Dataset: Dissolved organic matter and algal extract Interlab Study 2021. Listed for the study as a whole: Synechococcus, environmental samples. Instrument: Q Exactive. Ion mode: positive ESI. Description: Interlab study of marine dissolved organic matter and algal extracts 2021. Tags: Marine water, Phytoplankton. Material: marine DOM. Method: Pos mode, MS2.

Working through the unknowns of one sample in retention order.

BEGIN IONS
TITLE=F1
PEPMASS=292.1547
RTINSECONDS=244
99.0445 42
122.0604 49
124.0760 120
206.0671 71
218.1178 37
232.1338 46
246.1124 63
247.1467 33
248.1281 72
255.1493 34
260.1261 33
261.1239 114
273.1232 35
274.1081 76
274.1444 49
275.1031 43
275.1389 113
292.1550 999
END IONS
Best ion formula, uncertain: C16H22NO4+.

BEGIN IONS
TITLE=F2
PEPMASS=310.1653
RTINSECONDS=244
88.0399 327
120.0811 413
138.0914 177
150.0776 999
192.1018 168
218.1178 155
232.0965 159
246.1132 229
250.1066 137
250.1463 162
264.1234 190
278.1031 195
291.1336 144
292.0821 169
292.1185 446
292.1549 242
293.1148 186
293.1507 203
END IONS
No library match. Formula: undetermined. Precursor loses H2O to 292.1549, C2H6O to 264.1234. By mass alone: 120.0811 C8H10N+, 88.0399 C3H6NO2+.

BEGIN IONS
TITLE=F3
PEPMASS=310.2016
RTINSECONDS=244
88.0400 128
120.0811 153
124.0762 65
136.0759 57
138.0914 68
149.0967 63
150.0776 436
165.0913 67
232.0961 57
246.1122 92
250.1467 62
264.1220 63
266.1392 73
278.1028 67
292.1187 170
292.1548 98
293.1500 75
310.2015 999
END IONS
Ion C17H28NO4+, likely [M+H]+ of C17H27NO4; structure open.

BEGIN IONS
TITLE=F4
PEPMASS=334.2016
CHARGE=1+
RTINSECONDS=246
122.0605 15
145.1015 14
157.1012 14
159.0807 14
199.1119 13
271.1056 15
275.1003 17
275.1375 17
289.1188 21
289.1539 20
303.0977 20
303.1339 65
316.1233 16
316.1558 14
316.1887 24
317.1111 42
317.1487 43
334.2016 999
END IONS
Composition C19H28NO4+; not identified further. A better scan would help confirm this.

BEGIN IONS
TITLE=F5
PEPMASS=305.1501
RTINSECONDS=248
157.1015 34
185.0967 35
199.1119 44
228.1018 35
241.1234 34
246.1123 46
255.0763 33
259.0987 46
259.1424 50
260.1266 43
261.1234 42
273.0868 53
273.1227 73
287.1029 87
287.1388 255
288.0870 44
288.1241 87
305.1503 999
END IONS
Ion C16H21N2O4+, likely [M+H]+ of C16H20N2O4; structure open.

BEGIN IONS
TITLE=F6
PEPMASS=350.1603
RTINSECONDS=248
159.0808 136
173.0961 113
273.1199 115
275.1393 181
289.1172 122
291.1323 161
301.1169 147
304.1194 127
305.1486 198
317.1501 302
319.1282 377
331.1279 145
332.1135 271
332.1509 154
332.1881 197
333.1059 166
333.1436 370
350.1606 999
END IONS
Best ion formula, uncertain: C18H24NO6+. A better scan would help confirm this.

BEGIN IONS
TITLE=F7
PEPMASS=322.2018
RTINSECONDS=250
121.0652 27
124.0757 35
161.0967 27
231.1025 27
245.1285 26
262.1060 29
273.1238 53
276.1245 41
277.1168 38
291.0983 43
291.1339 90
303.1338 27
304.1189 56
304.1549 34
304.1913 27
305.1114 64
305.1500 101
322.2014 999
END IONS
Best ion formula, uncertain: C18H28NO4+. A better scan would help confirm this.

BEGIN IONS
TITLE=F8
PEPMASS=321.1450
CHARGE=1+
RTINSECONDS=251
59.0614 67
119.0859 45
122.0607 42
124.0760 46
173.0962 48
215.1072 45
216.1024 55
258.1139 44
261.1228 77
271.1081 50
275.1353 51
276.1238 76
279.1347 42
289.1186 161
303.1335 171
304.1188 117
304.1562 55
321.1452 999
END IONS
Composition C16H21N2O5+; not identified further. A better scan would help confirm this.

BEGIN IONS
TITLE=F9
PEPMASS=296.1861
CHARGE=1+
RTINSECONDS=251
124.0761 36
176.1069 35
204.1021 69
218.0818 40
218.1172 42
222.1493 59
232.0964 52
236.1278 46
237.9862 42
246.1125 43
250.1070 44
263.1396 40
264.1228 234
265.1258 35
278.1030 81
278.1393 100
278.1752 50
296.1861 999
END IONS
Best ion formula, uncertain: C16H26NO4+.

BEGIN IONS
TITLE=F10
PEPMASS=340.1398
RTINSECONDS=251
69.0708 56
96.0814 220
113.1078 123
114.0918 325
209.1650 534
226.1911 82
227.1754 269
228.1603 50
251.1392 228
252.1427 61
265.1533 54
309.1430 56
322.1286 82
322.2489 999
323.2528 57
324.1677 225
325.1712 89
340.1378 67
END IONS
Best ion formula, uncertain: C16H22NO7+. A better scan would help confirm this.

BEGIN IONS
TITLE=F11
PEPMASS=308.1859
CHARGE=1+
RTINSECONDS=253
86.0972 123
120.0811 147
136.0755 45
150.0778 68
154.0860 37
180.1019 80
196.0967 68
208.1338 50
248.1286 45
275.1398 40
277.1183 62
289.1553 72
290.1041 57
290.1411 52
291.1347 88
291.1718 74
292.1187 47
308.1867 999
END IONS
Ion C17H26NO4+, likely [M+H]+ of C17H25NO4; structure open.

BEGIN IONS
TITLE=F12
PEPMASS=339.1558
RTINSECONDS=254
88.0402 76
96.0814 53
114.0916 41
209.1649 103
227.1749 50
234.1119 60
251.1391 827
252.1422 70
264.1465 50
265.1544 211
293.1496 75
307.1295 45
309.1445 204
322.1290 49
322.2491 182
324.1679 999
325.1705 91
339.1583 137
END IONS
Best ion formula, uncertain: C16H23N2O6+. A better scan would help confirm this.

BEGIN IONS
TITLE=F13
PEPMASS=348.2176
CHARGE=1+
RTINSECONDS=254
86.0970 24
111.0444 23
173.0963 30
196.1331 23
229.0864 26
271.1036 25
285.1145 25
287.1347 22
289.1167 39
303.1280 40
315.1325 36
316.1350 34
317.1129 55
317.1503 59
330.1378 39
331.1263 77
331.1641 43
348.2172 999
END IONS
Best ion formula, uncertain: C20H30NO4+.

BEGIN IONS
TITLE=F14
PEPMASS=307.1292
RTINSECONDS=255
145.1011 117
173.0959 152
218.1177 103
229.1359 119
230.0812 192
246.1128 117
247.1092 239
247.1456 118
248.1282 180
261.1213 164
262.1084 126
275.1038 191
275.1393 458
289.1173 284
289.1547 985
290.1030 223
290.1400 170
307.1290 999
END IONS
Best ion formula, uncertain: C15H19N2O5+. A better scan would help confirm this.

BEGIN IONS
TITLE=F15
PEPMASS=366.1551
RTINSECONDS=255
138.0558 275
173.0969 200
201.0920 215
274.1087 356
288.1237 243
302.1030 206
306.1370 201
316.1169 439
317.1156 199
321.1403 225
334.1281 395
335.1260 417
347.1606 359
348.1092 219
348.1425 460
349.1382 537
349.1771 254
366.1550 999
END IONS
Likely metal adduct ion.

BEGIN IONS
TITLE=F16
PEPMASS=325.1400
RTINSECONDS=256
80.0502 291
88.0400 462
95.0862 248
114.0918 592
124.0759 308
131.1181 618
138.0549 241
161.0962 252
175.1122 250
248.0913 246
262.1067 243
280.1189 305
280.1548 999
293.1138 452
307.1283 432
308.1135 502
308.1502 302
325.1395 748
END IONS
Best ion formula, uncertain: C15H21N2O6+.

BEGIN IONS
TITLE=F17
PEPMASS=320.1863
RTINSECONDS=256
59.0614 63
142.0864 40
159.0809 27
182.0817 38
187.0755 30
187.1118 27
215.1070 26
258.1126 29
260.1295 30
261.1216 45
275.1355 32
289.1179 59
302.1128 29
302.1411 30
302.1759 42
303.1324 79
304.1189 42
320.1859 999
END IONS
Best ion formula, uncertain: C18H26NO4+. A better scan would help confirm this.

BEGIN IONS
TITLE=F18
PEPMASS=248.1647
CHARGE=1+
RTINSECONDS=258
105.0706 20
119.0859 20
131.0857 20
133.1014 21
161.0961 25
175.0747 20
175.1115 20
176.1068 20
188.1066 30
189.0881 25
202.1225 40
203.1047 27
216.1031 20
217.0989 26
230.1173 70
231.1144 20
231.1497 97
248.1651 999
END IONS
Composition C15H22NO2+; not identified further.

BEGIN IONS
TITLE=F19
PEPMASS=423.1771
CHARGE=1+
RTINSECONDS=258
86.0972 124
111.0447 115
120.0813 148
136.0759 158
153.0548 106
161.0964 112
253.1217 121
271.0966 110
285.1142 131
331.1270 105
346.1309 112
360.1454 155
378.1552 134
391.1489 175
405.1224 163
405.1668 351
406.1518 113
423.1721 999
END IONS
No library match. Formula: undetermined. Precursor loses NH3 to 406.1518, H2O to 405.1668, CH3NO to 378.1552. By mass alone: 120.0813 C8H10N+, 111.0447 C6H7O2+, 86.0972 C5H12N+.

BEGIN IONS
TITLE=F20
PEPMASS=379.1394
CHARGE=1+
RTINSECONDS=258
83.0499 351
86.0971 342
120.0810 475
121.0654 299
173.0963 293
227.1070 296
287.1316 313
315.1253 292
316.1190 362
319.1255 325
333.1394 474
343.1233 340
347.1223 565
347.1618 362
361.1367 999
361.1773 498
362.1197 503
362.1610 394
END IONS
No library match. Formula: undetermined. Precursor loses CH2O2 + H2O to 315.1253. By mass alone: 120.0810 C8H10N+, 86.0971 C5H12N+, 83.0499 C5H7O+.

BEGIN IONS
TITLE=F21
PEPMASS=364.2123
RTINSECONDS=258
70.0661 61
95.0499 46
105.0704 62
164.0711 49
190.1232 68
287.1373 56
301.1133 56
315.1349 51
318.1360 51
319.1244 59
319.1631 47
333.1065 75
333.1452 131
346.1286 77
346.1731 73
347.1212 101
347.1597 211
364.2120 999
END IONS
Composition C20H30NO5+; not identified further.

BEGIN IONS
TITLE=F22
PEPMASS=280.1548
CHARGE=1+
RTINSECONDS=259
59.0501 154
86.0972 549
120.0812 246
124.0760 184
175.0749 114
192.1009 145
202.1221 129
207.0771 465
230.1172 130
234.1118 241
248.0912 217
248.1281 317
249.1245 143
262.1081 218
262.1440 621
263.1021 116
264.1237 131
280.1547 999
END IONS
Best ion formula, uncertain: C15H22NO4+.

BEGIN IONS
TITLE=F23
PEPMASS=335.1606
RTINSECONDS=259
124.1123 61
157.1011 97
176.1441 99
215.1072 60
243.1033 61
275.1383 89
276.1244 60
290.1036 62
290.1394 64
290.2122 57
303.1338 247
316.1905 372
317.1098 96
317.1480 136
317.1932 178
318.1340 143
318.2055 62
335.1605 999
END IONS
Ion C17H23N2O5+, likely [M+H]+ of C17H22N2O5; structure open. A better scan would help confirm this.

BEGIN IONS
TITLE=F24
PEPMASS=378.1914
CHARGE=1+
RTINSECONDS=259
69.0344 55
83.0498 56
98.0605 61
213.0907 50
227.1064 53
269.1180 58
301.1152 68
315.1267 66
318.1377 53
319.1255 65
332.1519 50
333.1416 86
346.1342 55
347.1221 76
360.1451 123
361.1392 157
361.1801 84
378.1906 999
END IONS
Composition C20H28NO6+; not identified further. A better scan would help confirm this.

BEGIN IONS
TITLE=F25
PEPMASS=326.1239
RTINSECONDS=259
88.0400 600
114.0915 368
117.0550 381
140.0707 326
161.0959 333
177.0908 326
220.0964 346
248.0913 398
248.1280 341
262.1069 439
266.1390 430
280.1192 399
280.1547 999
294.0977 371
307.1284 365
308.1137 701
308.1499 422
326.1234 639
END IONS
Ion C15H20NO7+, likely [M+H]+ of C15H19NO7; structure open.
Candidates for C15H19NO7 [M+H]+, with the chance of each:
  O=C(O)CCCC(NC(Cc1ccc(O)cc1)C(=O)O)C(=O)O (0.10)
  something else (0.90)
